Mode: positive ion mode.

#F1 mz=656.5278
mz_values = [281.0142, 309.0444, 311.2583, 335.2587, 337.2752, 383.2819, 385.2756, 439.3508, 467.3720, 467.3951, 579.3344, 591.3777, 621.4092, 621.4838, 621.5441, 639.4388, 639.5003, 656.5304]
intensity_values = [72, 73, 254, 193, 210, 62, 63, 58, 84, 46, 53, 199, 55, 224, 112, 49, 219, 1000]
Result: Best ion formula, uncertain: C41H70NO5+. Likely class: Glycerolipids. Retention time: 6.8 min.
Fragment ions: 311.2583 = C19H35O3+; 335.2587 = C21H35O3+; 337.2752 = C21H37O3+; 383.2819 = C22H39O5+; 385.2756 = C25H37O3+; 467.3720 = C28H51O5+; 621.4838 = C41H65O4+ (loss of H2O + NH3); 639.5003 = C41H67O5+ (loss of NH3); 656.5304 = C41H70NO5+ precursor

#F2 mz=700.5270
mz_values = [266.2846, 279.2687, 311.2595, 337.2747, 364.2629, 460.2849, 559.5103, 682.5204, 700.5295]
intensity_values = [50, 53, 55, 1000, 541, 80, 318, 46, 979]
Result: Tentatively the lipid PE O-34:3 (C39H74NO7P, [M+H]+). Retention time: 6.6 min.
Fragment ions: 266.2846 = C18H36N+; 279.2687 = C19H35O+; 311.2595 = C19H35O3+; 337.2747 = C21H37O3+; 460.2849 = C23H43NO6P+; 559.5103 = C37H67O3+; 682.5204 = C39H73NO6P+ (loss of H2O); 700.5295 = C39H75NO7P+ precursor

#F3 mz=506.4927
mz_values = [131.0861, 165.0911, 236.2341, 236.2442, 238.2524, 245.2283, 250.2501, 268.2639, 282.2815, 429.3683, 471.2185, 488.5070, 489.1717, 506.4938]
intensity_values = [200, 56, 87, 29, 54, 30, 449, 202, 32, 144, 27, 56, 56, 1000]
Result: The ion is C33H64NO2+. Retention time: 6.5 min.

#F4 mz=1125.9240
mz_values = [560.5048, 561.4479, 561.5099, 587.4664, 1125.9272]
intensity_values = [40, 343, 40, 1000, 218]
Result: Best ion formula, uncertain: C70H125O10+. This ion alone may not settle the call. Much of the strong signal is not assigned to this ion. Retention time: 6.9 min.

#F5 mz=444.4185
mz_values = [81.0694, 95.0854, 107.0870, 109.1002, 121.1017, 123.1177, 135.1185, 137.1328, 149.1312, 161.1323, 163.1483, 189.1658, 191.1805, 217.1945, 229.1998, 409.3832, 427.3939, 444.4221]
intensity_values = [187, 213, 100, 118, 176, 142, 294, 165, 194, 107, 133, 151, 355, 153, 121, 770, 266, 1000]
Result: C30H54NO+; most likely C30H50O as [M+NH4]+. No structure assigned. Likely class: Prenol lipids. Retention time: 6.7 min.
Fragment ions: 81.0694 = C6H9+; 95.0854 = C7H11+; 107.0870 = C8H11+; 109.1002 = C8H13+; 121.1017 = C9H13+; 123.1177 = C9H15+; 137.1328 = C10H17+; 161.1323 = C12H17+; 163.1483 = C12H19+; 191.1805 = C14H23+; 217.1945 = C16H25+; 409.3832 = C30H49+ (loss of H2O + NH3); 427.3939 = C30H51O+ (loss of NH3); 444.4221 = C30H54NO+ precursor

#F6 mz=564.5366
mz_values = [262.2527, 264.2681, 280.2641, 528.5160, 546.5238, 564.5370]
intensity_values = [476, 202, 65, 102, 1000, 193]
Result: Tentatively the lipid Cer 36:2;O2 (C36H69NO3, [M+H]+). Retention time: 7.0 min.
Fragment ions: 262.2527 = C18H32N+; 264.2681 = C18H34N+; 280.2641 = C18H34NO+; 528.5160 = C36H66NO+ (loss of 2 H2O); 546.5238 = C36H68NO2+ (loss of H2O); 564.5370 = C36H70NO3+ precursor

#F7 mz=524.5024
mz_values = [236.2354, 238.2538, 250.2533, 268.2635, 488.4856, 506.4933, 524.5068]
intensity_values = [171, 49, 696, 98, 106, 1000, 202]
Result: Tentatively the lipid Cer 33:1;O2 (C33H65NO3, [M+H]+). Retention time: 6.5 min.
Fragment ions: 238.2538 = C16H32N+; 250.2533 = C17H32N+; 268.2635 = C17H34NO+; 488.4856 = C33H62NO+ (loss of 2 H2O); 506.4933 = C33H64NO2+ (loss of H2O); 524.5068 = C33H66NO3+ precursor

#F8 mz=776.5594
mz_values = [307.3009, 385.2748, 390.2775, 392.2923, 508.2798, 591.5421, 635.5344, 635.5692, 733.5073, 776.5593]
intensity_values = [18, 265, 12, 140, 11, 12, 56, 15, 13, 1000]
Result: Tentatively the lipid PE O-40:7 (C45H78NO7P, [M+H]+). Retention time: 7.1 min.
Fragment ions: 307.3009 = C21H39O+; 508.2798 = C27H43NO6P+; 776.5593 = C45H79NO7P+ precursor

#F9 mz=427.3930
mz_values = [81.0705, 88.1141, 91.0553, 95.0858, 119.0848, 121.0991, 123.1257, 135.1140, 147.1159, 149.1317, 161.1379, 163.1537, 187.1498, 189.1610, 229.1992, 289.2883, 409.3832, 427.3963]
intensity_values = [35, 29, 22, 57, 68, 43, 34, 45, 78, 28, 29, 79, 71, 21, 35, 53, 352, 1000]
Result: C30H51O+; most likely C30H50O as [M+H]+. No structure assigned. Likely class: Steroids and steroid derivatives. Retention time: 6.7 min.
Ranked candidates for C30H50O [M+H]+: obtusifoliol, C=C(CCC(C)C1CCC2(C)C3=C(CCC12C)C1(C)CCC(O)C(C)C1CC3)C(C)C (0.22); cycloeucalenol, C=C(CCC(C)C1CCC2(C)C3CCC4C(C)C(O)CCC45CC35CCC12C)C(C)C (0.08); thalianol, CC(C)=CCCC(C)=CCCC(C)C1(C)CCC2=C1CCC1C2(C)CCC(O)C1(C)C (0.04); CC(C)CCCC(C)C1CCC2(C)C3C=CC4C(C)(CCC(O)C4(C)C)C3=CCC12C (0.04); other (0.62)
Fragment ions: 81.0705 = C6H9+; 91.0553 = C7H7+; 95.0858 = C7H11+; 119.0848 = C9H11+; 147.1159 = C11H15+; 149.1317 = C11H17+; 187.1498 = C14H19+; 289.2883 = C21H37+; 409.3832 = C30H49+ (loss of H2O); 427.3963 = C30H51O+ precursor

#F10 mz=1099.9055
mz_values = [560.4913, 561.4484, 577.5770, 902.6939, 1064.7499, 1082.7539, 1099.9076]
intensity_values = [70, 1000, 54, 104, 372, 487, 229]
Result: Best ion formula, uncertain: C66H124NaO10+. This ion alone may not settle the call. Much of the strong signal is not assigned to this ion. Retention time: 6.9 min.

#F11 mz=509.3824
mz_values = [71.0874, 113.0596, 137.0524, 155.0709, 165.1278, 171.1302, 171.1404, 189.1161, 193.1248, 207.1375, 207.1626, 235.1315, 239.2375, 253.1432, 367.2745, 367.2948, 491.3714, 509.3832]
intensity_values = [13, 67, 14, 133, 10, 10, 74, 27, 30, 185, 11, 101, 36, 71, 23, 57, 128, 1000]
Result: Best ion formula, uncertain: C30H53O6+. Retention time: 6.5 min.
Fragment ions: 113.0596 = C6H9O2+; 155.0709 = C8H11O3+; 165.1278 = C11H17O+; 207.1375 = C13H19O2+; 235.1315 = C14H19O3+; 239.2375 = C16H31O+; 253.1432 = C14H21O4+; 491.3714 = C30H51O5+ (loss of H2O); 509.3832 = C30H53O6+ precursor

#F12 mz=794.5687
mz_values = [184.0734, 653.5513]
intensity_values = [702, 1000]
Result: Best ion formula, uncertain: C45H81NO8P+. Retention time: 6.8 min.
Fragment ions: 184.0734 = C5H15NO4P+; 653.5513 = C43H73O4+

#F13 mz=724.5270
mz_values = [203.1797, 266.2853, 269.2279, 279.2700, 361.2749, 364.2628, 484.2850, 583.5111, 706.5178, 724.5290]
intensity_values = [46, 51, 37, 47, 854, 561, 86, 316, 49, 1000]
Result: Tentatively the lipid PE O-36:5 (C41H74NO7P, [M+H]+). Retention time: 6.6 min.
Fragment ions: 203.1797 = C15H23+; 266.2853 = C18H36N+; 269.2279 = C20H29+; 279.2700 = C19H35O+; 361.2749 = C23H37O3+; 484.2850 = C25H43NO6P+; 583.5111 = C39H67O3+; 706.5178 = C41H73NO6P+ (loss of H2O); 724.5290 = C41H75NO7P+ precursor

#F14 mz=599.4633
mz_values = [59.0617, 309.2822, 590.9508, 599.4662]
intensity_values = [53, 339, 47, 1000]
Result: The ion is C36H64NaO5+. This ion alone may not settle the call. Retention time: 6.8 min.

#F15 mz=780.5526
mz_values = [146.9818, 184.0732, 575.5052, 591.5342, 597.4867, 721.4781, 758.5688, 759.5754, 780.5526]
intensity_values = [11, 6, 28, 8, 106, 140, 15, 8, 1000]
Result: Best ion formula, uncertain: C42H80NNaO8P+. Likely class: Glycerophospholipids. A better scan would help confirm this. Retention time: 6.2 min.
Fragment ions: 146.9818 = C2H5NaO4P+; 721.4781 = C39H71NaO8P+ (loss of C3H9N); 780.5526 = C42H80NNaO8P+ precursor

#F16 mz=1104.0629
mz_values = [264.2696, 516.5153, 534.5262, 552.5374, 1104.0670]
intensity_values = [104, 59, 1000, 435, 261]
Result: Best ion formula, uncertain: C70H139N2O6+. Much of the strong signal is not assigned to this ion. Retention time: 7.1 min.

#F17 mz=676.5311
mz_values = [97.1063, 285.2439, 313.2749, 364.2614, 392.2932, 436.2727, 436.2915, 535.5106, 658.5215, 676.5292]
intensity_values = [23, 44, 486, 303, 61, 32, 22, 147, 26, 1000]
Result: Tentatively the lipid PE O-32:1 (C37H74NO7P, [M+H]+). Retention time: 7.0 min.
Fragment ions: 285.2439 = C17H33O3+; 313.2749 = C19H37O3+; 392.2932 = C20H43NO4P+; 535.5106 = C35H67O3+; 658.5215 = C37H73NO6P+ (loss of H2O); 676.5292 = C37H75NO7P+ precursor

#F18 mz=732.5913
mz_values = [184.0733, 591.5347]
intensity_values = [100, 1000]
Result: C41H83NO7P+; most likely C41H82NO7P as [M+H]+. No structure assigned. Retention time: 7.0 min.
Fragment ions: 184.0733 = C5H15NO4P+; 591.5347 = C38H71O4+

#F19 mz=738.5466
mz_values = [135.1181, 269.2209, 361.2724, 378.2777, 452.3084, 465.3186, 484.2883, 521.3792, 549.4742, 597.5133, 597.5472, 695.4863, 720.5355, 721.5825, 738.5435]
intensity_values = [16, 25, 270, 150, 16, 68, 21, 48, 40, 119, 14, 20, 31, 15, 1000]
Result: Best ion formula, uncertain: C42H77NO7P+. Likely class: Glycerophospholipids. Retention time: 7.0 min.
Fragment ions: 135.1181 = C10H15+; 361.2724 = C23H37O3+; 521.3792 = C31H54O4P+; 720.5355 = C42H75NO6P+ (loss of H2O); 738.5435 = C42H77NO7P+ precursor

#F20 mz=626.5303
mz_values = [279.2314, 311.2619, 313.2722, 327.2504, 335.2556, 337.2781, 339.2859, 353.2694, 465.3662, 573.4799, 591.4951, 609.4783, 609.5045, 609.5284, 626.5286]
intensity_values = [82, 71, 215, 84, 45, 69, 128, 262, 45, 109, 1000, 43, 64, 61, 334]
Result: Best ion formula, uncertain: C37H72NO6+. Retention time: 5.9 min.
Fragment ions: 279.2314 = C18H31O2+; 313.2722 = C19H37O3+; 353.2694 = C21H37O4+; 591.4951 = C37H67O5+ (loss of H2O + NH3)

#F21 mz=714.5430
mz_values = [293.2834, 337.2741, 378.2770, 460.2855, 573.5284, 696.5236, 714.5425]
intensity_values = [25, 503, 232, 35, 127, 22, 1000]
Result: Best ion formula, uncertain: C40H77NO7P+. Retention time: 6.9 min.
Fragment ions: 293.2834 = C20H37O+; 337.2741 = C21H37O3+; 460.2855 = C23H43NO6P+; 573.5284 = C38H69O3+; 714.5425 = C40H77NO7P+ precursor

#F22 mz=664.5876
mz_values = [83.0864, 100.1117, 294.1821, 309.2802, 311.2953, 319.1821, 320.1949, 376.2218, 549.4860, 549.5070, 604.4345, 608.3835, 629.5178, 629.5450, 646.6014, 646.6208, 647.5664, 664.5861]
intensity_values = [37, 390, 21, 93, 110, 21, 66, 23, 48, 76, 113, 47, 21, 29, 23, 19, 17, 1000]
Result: Fragments with one fitting formula: 100.1117 C6H14N+, 83.0864 C6H11+. Formula: undetermined. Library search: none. Retention time: 7.0 min.

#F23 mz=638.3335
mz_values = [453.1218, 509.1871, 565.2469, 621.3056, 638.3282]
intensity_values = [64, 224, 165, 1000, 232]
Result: Best ion formula, uncertain: C33H54NO7P2+. Retention time: 5.9 min.

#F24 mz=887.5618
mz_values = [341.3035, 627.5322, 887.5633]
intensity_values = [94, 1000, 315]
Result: Tentatively the lipid PI 38:4 (C47H83O13P, [M+H]+). Retention time: 6.0 min.
Fragment ions: 341.3035 = C21H41O3+; 887.5633 = C47H84O13P+ precursor

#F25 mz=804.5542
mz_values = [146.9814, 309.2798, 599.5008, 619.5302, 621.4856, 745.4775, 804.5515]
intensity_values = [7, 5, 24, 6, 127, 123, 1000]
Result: C44H80NNaO8P+; most likely C44H80NO8P as [M+Na]+. No structure assigned. Likely class: Glycerophospholipids. Retention time: 5.9 min.
Fragment ions: 146.9814 = C2H5NaO4P+; 309.2798 = C20H37O2+; 745.4775 = C41H71NaO8P+ (loss of C3H9N); 804.5515 = C44H80NNaO8P+ precursor

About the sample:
Run type: pooled QC
Method: positive ion mode
Title: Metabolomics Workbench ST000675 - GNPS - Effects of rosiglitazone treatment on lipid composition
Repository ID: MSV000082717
